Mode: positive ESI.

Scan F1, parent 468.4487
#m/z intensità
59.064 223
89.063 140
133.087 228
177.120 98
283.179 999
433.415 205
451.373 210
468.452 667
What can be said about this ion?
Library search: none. No formula scored well. Precursor loses H2O + NH3 to 433.415. Low-mass fragments fit 133.087 C6H13O3+. Often a marker: 133.087 (polyethylene glycol unit); isomers are possible. Retention 5.3 min.

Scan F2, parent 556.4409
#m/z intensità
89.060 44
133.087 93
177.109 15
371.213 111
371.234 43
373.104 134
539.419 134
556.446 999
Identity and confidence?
Likely formula C28H58O9 ([M+NH4]+, ion C28H62NO9+). Retention 5.3 min.

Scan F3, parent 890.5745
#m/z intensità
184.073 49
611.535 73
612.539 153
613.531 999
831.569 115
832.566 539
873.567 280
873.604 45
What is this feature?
The ion is C46H85NO13P+. Likely class: Glycerophospholipids. A better scan would help confirm this. Retention 5.8 min.
Assigned peaks: 184.073 C5H15NO4P+; 613.531 C37H74O4P+; 832.566 C44H83NO11P+ (C2H2O2 lost)

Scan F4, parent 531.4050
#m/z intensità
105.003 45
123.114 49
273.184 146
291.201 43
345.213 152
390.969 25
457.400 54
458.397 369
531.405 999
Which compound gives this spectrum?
Likely CCCCCCCCCCCCOC(=O)CCSCCC(=O)OCCCCCCC(O)CCCCC or a close isomer (C30H58O5S, [M+H]+). Likely class: Carboxylic acids and derivatives. A better scan would help confirm this. Retention 5.8 min.
Chance of each structure for C30H58O5S [M+H]+: 0.29 Didodecyl 3,3'-sulphinylbispropionate, CCCCCCCCCCCCOC(=O)CC[S+]([O-])CCC(=O)OCCCCCCCCCCCC; 0.11 CCCCCCCCCCCCOC(=O)CCSCCC(=O)OCCCCCCC(O)CCCCC; 0.06 CCCCCCCCCCCCOC(=O)CCSCC(O)C(=O)OCCCCCCCCCCCC; 0.03 CC(C)CCCCCCCCCOC(=O)CC[S+]([O-])CCC(=O)OCCCCCCCCCC(C)C (in silico); 0.51 other
Assigned peaks: 273.184 C18H25O2+; 531.405 C30H59O5S+ (precursor)

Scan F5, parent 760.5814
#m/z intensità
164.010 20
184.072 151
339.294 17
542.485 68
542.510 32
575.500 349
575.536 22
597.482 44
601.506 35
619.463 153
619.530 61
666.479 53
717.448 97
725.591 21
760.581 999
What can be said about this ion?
Tentative composition C42H83NO8P+. Likely class: Glycerophospholipids. Retention 5.8 min.
Assigned peaks: 164.010 C4H7NO4P+; 184.072 C9H12O4+•; 575.500 C37H67O4+ (C5H16NO4P lost); 619.530 C39H71O5+ (C3H12NO3P lost); 760.581 C42H83NO8P+ (precursor)

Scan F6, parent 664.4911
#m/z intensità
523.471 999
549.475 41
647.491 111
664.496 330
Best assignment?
Likely formula C35H70NO8P ([M+H]+, ion C35H71NO8P+). Likely class: Glycerophospholipids. Retention 6.1 min.
Assigned peaks: 523.471 C33H63O4+ (C2H8NO4P lost); 664.496 C35H71NO8P+ (precursor)

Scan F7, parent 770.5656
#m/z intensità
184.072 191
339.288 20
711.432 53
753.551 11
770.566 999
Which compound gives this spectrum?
Tentative composition C43H81NO8P+. Retention 6.1 min.
Assigned peaks: 184.072 C9H12O4+•; 339.288 C21H39O3+; 770.566 C43H81NO8P+ (precursor)

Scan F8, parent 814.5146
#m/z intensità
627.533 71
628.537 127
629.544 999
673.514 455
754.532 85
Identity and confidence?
Tentative composition C36H82NO14P2+. Another ion of the same compound would help confirm this. Retention 6.1 min.

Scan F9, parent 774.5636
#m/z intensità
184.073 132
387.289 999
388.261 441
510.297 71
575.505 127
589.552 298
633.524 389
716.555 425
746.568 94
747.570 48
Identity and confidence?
Tentative composition C42H81NO9P+. Retention 6.4 min.
Assigned peaks: 184.073 C5H15NO4P+; 387.289 C25H39O3+; 388.261 C20H39NO4P+; 575.505 C37H67O4+ (C5H14NO5P lost); 633.524 C36H74O6P+ (C6H7NO3 lost); 716.555 C40H79NO7P+ (C2H2O2 lost); 746.568 C41H81NO8P+ (CO lost)

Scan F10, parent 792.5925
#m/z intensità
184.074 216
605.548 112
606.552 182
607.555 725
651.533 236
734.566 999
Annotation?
Probably PC O-38:6, C46H82NO7P, as [M+H]+. Retention 6.5 min.
Assigned peaks: 184.074 C5H15NO4P+; 605.548 C39H73O4+ (C7H10NO3P lost); 734.566 C44H79O6P+•

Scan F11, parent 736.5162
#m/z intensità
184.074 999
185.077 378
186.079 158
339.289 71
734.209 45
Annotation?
A weak lead: PC 30:1;O2, C38H74NO10P, [M+H]+. Retention 6.6 min.
Assigned peaks: 184.074 C5H15NO4P+; 339.289 C21H39O3+

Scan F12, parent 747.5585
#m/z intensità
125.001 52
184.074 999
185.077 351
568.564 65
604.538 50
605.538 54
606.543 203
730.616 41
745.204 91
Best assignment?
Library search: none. Formula candidates: C40H80N2O8P+, score 0.09. Precursor loses C2H8NO4P to 606.543. Retention 7.0 min.

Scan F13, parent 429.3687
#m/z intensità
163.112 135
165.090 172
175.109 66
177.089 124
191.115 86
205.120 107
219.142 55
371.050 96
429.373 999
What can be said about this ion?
Tentative composition C29H49O2+. This spectrum alone may not be enough to confirm it. Retention 7.0 min.

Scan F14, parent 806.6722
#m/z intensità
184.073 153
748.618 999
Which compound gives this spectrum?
Tentative composition C44H93N3O7P+. Retention 7.5 min.
Chance of each structure for C44H89N2O7P [M+NH4]+: 0.30 CCCCCCCCCCCCCCCCCC(=O)NC(COC(=O)CCCCCCCCCCCCCCCCC)COP(=O)([O-])OCC[N+](C)(C)C; 0.70 other
Assigned peaks: 748.618 C42H87NO7P+ (C2H6N2 lost)

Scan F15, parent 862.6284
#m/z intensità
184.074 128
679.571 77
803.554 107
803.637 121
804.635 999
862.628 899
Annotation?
Tentative composition C50H89NO8P+. Retention 7.5 min.

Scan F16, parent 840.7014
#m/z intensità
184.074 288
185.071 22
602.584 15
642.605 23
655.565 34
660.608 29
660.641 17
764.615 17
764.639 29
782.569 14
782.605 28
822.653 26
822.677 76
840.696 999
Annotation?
Probably SM 44:3;O2, C49H95N2O6P, as [M+H]+. What was isolated is the M+1 isotope of that ion. Retention 7.6 min.

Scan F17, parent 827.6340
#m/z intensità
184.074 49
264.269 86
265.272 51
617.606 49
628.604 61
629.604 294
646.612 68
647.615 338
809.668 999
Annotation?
The ion is C49H88NaO8+. Another ion of the same compound would help confirm this. Retention 7.8 min.

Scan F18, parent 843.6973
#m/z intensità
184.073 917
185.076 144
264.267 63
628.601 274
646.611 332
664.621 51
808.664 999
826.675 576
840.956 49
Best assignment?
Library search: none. No formula scored well. Precursor loses NH3 to 826.675, H2O + NH3 to 808.664. Retention 7.8 min.

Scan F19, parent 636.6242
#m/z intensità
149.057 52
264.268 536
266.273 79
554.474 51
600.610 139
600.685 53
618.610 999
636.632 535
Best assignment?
The ion is C41H82NO3+. A better scan would help confirm this. Retention 8.2 min.

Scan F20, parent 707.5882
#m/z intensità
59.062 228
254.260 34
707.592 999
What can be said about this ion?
Tentative composition C42H79N2O6+. Another ion of the same compound would help confirm this. Retention 8.4 min.

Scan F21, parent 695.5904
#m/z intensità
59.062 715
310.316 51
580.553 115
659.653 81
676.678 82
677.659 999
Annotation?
The ion is C41H79N2O6+. Another ion of the same compound would help confirm this. Retention 8.5 min.

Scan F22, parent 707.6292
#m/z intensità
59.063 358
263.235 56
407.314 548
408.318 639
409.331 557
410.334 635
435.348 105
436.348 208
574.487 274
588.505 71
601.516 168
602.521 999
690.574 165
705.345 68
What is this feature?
Tentative composition C43H83N2O5+. Another ion of the same compound would help confirm this. Retention 8.6 min.

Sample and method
Sample origin: Mus musculus
Material: Sciatic Nerve
Genotype: db/db diabetic
Health: diabetic
Method: positive ion mode
Title: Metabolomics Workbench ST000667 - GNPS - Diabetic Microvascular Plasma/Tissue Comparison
